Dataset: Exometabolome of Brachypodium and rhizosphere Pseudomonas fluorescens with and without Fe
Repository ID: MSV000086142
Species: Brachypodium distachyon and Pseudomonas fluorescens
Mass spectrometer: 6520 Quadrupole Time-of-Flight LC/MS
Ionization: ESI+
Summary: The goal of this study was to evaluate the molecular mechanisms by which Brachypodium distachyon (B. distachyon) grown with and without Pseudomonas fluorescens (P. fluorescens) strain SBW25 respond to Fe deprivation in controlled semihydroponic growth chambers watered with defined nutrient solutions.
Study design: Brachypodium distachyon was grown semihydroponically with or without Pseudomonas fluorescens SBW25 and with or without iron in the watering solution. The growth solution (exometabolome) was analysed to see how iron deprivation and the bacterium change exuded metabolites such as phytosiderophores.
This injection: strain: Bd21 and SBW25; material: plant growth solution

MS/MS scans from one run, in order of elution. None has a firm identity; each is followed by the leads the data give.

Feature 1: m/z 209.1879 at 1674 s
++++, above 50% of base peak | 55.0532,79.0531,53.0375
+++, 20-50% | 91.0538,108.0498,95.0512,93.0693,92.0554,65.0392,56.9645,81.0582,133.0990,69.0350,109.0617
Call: Ion formula C14H25O+; adduct and structure open.

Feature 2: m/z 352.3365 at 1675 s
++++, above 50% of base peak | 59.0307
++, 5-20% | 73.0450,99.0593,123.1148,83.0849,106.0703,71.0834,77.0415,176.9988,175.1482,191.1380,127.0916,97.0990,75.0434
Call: Low-mass fragments fit 83.0849 C6H11+, 75.0434 C3H7O2+.

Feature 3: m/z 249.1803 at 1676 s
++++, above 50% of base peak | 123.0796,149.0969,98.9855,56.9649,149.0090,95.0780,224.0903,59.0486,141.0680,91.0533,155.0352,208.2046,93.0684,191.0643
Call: Low-mass fragments fit 59.0486 C3H7O+.

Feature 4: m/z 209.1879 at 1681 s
++++, above 50% of base peak | 69.0690 [C5H9+ (loss of C9H16O)],55.0527,57.0673,67.0549,55.0165 [C3H3O+ (loss of C11H22)],80.0624,65.0371 [C5H5+ (loss of C9H20O)]
+++, 20-50% | 71.0463,109.0618
++, 5-20% | 115.0503,68.0557,80.0866,80.1004,80.1128
Call: Ion formula probably C14H25O+.

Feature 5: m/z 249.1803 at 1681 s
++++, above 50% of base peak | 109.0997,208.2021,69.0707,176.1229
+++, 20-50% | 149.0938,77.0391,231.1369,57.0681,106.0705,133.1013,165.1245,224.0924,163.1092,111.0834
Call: Low-mass fragments fit 109.0997 C8H13+.

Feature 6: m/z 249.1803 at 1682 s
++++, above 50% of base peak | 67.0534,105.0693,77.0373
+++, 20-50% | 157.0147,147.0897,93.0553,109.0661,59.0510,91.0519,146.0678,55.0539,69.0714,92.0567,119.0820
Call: Low-mass fragments fit 67.0534 C5H7+, 55.0539 C4H7+.

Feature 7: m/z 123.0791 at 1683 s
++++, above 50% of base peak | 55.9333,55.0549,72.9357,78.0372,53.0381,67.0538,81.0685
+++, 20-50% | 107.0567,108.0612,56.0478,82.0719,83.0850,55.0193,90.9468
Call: Likely formula C8H10O ([M+H]+, ion C8H11O+). Some main peaks are unassigned, so the spectrum may be mixed.

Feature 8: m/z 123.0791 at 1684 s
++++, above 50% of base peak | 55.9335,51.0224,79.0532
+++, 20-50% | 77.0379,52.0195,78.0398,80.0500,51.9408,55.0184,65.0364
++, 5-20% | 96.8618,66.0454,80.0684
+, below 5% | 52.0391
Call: Likely formula C8H10O ([M+H]+, ion C8H11O+). Some main peaks are unassigned, so the spectrum may be mixed.

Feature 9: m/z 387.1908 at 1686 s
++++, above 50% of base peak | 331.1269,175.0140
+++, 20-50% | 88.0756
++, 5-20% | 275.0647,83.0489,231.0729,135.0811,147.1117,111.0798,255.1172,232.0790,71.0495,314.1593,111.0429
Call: Precursor loses C4H8 to 331.1269. Low-mass fragments fit 111.0798 C7H11O+, 88.0756 C4H10NO+, 83.0489 C5H7O+, 71.0495 C4H7O+.

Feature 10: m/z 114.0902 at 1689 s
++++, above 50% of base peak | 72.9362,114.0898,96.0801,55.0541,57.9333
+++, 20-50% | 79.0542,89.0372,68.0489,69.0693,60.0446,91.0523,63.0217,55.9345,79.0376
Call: Likely formula C6H11NO ([M+H]+, ion C6H12NO+).

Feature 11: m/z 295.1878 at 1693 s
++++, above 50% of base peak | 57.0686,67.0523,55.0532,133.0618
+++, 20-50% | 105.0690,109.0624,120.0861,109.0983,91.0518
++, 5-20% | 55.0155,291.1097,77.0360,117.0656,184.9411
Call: Ion formula probably C17H27O4+. Some main peaks are unassigned, so the spectrum may be mixed.

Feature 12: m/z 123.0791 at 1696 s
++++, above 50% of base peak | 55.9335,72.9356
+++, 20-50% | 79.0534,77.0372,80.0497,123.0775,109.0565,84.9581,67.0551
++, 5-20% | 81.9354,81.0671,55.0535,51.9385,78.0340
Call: Ion formula C8H11O+; adduct and structure open. A better scan would help confirm this. Some main peaks are unassigned, so the spectrum may be mixed.

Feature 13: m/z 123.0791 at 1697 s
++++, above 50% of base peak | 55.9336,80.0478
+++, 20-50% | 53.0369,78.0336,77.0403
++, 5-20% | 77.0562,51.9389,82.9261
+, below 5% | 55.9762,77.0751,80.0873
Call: Ion formula probably C8H11O+. A better scan would help confirm this. Some main peaks are unassigned, so the spectrum may be mixed.

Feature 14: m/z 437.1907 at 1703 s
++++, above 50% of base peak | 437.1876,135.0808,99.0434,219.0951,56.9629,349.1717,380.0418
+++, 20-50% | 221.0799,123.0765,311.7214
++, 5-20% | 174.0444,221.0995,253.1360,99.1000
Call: Ion formula probably C24H30NaO6+. A better scan would help confirm this.

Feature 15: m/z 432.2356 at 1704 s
++++, above 50% of base peak | 119.0844 [C9H11+]
+++, 20-50% | 88.0737,107.0856 [C8H11+]
++, 5-20% | 105.0699 [C8H9+],135.0809,59.0486 [C3H7O+],83.0400,109.0999 [C8H13+],120.0879,91.0381 [C3H7O3+],104.0632,61.0272 [C2H5O2+],57.0325 [C3H5O+],266.0431
Call: Likely formula C24H30O6 ([M+NH4]+, ion C24H34NO6+). A better scan would help confirm this.
Structure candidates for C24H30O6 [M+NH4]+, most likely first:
Eplerenone, COC(=O)C1C=C2CC(=O)CCC2(C)C23OC2CC2(C)C(CCC24CCC(=O)O4)C13 6%
Dimethyldibenzylidene sorbitol, Cc1ccc(C2OC3COC(c4ccc(C)c(C)c4)OC3C(C(O)CO)O2)cc1C 4%
CCc1ccc(C2OC3COC(c4ccc(CC)cc4)OC3C(C(O)CO)O2)cc1 3%
other 87%

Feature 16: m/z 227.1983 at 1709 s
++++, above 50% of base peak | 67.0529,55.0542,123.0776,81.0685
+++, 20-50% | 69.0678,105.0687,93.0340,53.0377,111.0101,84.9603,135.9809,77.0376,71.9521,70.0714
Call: Likely formula C14H26O2 ([M+H]+, ion C14H27O2+).

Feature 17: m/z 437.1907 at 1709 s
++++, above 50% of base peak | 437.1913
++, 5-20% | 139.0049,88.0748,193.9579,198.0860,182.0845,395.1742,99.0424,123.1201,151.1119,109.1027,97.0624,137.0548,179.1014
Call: Ion formula probably C24H30NaO6+. A better scan would help confirm this.

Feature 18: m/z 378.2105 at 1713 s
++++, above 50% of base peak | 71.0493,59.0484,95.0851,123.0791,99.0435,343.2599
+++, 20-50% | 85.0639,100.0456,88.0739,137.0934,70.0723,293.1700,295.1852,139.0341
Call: Low-mass fragments fit 99.0435 C5H7O2+, 95.0851 C7H11+, 88.0739 C4H10NO+, 71.0493 C4H7O+, 59.0484 C3H7O+.

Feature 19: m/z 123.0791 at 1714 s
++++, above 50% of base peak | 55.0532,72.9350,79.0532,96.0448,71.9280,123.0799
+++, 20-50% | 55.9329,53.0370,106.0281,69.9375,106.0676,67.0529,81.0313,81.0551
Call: Likely formula C8H10O ([M+H]+, ion C8H11O+). Some main peaks are unassigned, so the spectrum may be mixed.

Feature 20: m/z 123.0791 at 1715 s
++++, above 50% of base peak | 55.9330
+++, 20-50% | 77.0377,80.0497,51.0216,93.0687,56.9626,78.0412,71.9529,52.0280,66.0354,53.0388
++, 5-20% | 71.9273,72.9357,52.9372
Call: Ion formula probably C8H11O+. Some main peaks are unassigned, so the spectrum may be mixed.

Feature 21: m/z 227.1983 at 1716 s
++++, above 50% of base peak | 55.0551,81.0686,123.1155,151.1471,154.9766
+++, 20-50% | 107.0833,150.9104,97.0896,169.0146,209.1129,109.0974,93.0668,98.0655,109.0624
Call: Likely formula C14H26O2 ([M+H]+, ion C14H27O2+). Some main peaks are unassigned, so the spectrum may be mixed.

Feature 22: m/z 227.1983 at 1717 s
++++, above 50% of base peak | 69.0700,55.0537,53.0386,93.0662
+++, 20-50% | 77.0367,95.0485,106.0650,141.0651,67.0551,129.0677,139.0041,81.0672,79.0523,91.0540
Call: Likely formula C14H26O2 ([M+H]+, ion C14H27O2+). Some main peaks are unassigned, so the spectrum may be mixed.

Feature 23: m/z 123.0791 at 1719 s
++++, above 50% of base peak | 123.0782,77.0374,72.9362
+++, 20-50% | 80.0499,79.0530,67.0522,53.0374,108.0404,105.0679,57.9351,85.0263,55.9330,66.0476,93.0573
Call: Likely formula C8H10O ([M+H]+, ion C8H11O+). Some main peaks are unassigned, so the spectrum may be mixed.

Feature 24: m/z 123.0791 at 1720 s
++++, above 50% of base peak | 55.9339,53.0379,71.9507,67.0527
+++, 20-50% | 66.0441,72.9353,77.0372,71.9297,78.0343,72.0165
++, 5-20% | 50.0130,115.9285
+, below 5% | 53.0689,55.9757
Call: Likely formula C8H10O ([M+H]+, ion C8H11O+). Some main peaks are unassigned, so the spectrum may be mixed.

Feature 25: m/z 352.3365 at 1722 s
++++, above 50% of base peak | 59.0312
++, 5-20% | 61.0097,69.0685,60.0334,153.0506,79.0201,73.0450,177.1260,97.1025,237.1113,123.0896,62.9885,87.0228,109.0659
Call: Low-mass fragments fit 69.0685 C5H9+.

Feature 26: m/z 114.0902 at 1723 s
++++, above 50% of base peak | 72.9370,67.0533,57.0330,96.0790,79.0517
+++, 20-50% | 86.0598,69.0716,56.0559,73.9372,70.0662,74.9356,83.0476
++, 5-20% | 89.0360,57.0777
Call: Ion formula C6H12NO+; adduct and structure open.

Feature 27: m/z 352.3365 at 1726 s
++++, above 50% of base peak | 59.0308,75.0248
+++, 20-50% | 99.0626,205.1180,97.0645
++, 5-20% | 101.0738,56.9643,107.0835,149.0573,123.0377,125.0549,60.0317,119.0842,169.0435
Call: Low-mass fragments fit 119.0842 C9H11+, 97.0645 C6H9O+.

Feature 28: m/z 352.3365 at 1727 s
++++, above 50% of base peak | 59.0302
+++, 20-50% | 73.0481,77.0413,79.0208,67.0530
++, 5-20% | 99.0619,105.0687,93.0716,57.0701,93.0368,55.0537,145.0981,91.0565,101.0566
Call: Low-mass fragments fit 105.0687 C8H9+, 67.0530 C5H7+, 57.0701 C4H9+, 55.0537 C4H7+.

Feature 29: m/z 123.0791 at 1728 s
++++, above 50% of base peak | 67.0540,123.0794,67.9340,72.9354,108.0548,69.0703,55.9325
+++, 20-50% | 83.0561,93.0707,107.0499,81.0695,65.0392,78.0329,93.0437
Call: Ion formula C8H11O+; adduct and structure open. A better scan would help confirm this. Some main peaks are unassigned, so the spectrum may be mixed.
